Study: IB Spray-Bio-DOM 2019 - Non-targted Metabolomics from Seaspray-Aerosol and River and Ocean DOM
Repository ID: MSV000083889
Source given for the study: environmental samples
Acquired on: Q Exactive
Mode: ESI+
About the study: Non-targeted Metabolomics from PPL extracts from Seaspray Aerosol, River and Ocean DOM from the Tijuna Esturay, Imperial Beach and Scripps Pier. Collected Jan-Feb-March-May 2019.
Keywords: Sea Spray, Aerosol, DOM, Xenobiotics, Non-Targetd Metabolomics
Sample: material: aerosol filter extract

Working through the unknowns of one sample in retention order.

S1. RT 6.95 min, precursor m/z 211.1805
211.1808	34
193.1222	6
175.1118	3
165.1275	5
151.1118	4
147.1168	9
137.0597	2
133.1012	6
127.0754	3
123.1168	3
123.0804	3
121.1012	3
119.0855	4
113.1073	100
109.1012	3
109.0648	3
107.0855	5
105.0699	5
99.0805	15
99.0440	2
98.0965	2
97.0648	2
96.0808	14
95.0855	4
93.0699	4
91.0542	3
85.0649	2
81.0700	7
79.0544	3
Ion C12H23N2O+, likely [M+H]+ of C12H22N2O; structure open. Confidence 0.85.
Possible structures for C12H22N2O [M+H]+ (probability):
- N-(5-cyanopentyl)hexanamide, CCCCCC(=O)NCCCCCC#N (0.28)
- CC(C)(C)CC(=O)N1CCC2CNCC21 (0.05)
- other (0.67)

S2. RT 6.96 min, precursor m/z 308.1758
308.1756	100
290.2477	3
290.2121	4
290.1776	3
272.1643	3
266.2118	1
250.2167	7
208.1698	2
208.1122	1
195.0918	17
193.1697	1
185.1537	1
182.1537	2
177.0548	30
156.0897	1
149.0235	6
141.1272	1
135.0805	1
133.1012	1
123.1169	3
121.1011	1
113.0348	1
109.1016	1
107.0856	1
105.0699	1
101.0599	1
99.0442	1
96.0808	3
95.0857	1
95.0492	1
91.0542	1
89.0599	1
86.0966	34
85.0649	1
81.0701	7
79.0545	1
By mass alone: 123.1169 C9H15+, 96.0808 C6H10N+, 86.0966 C5H12N+, 81.0701 C6H9+. Formula: undetermined. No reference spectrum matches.

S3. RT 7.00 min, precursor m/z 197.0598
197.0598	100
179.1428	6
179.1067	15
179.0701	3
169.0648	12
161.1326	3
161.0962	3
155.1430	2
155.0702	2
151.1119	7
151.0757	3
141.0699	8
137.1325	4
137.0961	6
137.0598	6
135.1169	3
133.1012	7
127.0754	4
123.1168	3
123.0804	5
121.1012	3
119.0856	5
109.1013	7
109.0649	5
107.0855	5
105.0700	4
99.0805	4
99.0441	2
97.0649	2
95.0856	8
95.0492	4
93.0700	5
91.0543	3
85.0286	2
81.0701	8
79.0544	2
Precursor loses CO to 169.0648. Tentative composition C13H9O2+.

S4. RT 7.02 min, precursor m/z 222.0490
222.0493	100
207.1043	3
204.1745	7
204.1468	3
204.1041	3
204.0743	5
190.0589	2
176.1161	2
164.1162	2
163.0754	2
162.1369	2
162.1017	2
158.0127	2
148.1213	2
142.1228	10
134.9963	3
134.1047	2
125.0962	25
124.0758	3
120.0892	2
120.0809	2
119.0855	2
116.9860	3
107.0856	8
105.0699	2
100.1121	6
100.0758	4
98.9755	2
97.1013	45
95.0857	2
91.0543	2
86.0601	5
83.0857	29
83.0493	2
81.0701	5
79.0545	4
Fragment formulas: 142.1228 C8H16NO+, 97.1013 C7H13+, 83.0857 C6H11+. Ion C8H17BrNO+, likely [M+H]+ of C8H16BrNO; structure open. Class: Fatty Acyls. Confidence 0.89.
Possible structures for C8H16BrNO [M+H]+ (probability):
- 8-bromooctanamide, NC(=O)CCCCCCCBr (0.50)
- other (0.50)

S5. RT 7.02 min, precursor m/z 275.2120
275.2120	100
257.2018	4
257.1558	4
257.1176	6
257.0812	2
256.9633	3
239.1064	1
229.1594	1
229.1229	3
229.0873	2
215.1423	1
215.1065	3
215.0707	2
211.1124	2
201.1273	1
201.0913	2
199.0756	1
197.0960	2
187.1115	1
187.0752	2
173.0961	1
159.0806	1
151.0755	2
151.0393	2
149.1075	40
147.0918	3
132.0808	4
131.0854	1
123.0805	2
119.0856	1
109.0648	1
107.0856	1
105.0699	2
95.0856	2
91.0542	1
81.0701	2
Precursor loses H2O to 257.2018. Ion C17H27N2O+, likely [M+H]+ of C17H26N2O; structure open. Confidence 0.73.
Possible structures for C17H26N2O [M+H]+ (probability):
- N-Octanoylnornicotine, CCCCCCCC(=O)N1CCCC1c1cccnc1 (0.10)
- 6-methyl-1-[(2S)-2-pyridin-3-ylpyrrolidin-1-yl]heptan-1-one, CC(C)CCCCC(=O)N1CCCC1c1cccnc1 (0.05)
- other (0.85)

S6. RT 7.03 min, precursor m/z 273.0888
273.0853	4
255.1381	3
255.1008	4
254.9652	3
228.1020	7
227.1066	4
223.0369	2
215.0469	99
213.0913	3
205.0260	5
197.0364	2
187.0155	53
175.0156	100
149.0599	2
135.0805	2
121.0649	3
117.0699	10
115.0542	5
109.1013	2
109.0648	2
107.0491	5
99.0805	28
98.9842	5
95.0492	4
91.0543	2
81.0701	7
Tentative composition C12H18O5P+. Confidence 0.78.

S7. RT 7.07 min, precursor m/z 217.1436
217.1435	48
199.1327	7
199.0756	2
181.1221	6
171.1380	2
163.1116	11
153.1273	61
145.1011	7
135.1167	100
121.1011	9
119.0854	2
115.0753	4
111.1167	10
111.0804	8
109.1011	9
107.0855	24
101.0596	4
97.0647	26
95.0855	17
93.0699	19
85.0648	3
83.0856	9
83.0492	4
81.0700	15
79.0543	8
Precursor loses 3 H2O to 163.1116, CH2O2 + H2O to 153.1273. Assigned ions: 153.1273 C10H17O+, 135.1167 C10H15+, 97.0647 C6H9O+. Likely Undecanedioic acid, O=C(O)CCCCCCCCCC(=O)O (C11H20O4, [M+H]+). Class: Fatty Acyls. Confidence 0.76.
Possible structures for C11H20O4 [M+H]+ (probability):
- Undecanedioic acid, O=C(O)CCCCCCCCCC(=O)O (0.76)
- other (0.24)

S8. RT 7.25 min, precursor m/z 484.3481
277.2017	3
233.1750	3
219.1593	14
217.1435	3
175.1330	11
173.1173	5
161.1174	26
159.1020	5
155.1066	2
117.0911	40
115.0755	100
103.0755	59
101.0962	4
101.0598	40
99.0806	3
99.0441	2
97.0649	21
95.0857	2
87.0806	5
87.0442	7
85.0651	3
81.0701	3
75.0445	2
Ion C23H50NO9+, likely [M+NH4]+ of C23H46O9; structure open. Confidence 0.75.

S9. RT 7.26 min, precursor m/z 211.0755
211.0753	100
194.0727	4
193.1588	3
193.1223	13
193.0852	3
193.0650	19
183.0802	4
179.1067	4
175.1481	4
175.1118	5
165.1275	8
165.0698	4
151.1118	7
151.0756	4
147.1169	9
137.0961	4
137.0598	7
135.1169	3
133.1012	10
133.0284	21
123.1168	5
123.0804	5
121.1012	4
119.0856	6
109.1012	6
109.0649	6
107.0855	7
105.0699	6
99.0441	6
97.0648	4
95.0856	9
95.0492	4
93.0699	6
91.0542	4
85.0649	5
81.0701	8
Precursor loses H2O to 193.0650, CO to 183.0802, CH2O2 to 165.0698, C6H6 to 133.0284. Assigned ions: 193.0650 C14H9O+, 133.0284 C8H5O2+. Tentatively 3 - Phenylphthalide, O=C1OC(c2ccccc2)c2ccccc21 or a related isomer (C14H10O2, [M+H]+).

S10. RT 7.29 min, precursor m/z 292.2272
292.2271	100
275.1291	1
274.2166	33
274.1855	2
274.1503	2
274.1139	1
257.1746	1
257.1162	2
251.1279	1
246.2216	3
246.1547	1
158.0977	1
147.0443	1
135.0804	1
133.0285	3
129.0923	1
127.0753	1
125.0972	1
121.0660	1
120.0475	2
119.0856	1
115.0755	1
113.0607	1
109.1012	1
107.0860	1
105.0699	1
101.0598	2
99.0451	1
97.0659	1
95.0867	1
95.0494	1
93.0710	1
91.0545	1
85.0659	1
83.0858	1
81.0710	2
Precursor loses H2O to 274.2166, CH2O2 to 246.2216. Tentative composition C18H30NO2+. This spectrum alone may not be enough to confirm it. Confidence 0.68.

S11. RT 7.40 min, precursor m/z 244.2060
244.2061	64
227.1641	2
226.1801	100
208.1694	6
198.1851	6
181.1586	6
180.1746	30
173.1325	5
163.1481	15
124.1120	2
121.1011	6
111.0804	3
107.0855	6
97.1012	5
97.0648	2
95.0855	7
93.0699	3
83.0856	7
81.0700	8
By mass alone: 163.1481 C12H19+, 121.1011 C9H13+, 107.0855 C8H11+, 97.1012 C7H13+, 95.0855 C7H11+, 83.0856 C6H11+, 81.0700 C6H9+. Formula: undetermined. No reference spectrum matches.

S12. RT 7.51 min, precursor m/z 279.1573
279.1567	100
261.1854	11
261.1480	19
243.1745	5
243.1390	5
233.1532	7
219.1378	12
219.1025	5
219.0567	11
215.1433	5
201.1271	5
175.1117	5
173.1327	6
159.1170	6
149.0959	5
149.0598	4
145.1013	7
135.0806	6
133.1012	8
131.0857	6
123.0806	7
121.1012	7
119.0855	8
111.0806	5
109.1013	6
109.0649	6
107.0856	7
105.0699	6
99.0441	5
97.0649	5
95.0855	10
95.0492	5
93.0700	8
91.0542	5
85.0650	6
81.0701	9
Tentative composition C14H24NaO4+. This scan alone may not settle the call. Confidence 0.72.

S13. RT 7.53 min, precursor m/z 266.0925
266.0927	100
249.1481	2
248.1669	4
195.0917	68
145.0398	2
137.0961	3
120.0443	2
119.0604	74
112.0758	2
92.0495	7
Ion C15H12N3O2+, likely [M+H]+ of C15H11N3O2; structure open. Confidence 0.85.

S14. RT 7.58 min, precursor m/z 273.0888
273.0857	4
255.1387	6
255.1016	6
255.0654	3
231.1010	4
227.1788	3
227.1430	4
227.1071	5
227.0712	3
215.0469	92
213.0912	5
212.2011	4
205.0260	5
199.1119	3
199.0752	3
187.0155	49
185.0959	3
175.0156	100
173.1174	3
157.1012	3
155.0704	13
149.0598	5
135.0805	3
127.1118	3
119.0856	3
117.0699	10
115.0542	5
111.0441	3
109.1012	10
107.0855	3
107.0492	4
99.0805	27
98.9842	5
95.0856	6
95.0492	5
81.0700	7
Fragment formulas: 215.0469 C9H12O4P+, 187.0155 C7H8O4P+, 175.0156 C6H8O4P+, 99.0805 C6H11O+. Tentative composition C12H18O5P+. Confidence 0.78.

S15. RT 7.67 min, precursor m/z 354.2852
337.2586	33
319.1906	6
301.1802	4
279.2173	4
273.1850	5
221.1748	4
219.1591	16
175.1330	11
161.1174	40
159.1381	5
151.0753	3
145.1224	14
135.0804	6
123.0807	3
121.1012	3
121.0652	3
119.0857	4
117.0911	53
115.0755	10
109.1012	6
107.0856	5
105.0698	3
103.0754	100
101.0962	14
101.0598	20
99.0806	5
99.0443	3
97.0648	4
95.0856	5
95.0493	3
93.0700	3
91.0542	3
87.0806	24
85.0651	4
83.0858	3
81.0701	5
Precursor loses NH3 to 337.2586. Tentative composition C17H40NO6+. Confidence 0.70.

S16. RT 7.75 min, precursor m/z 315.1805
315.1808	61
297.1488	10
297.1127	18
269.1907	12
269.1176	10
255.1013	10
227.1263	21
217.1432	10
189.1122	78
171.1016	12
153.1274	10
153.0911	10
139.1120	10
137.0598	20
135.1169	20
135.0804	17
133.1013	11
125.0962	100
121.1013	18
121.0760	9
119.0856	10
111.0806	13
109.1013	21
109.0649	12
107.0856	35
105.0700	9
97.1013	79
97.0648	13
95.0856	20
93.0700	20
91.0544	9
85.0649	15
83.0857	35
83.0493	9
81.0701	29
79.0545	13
Precursor loses C6H12O6 to 135.1169. Ion C16H27O6+, likely [M+H]+ of C16H26O6; structure open. Confidence 0.72.
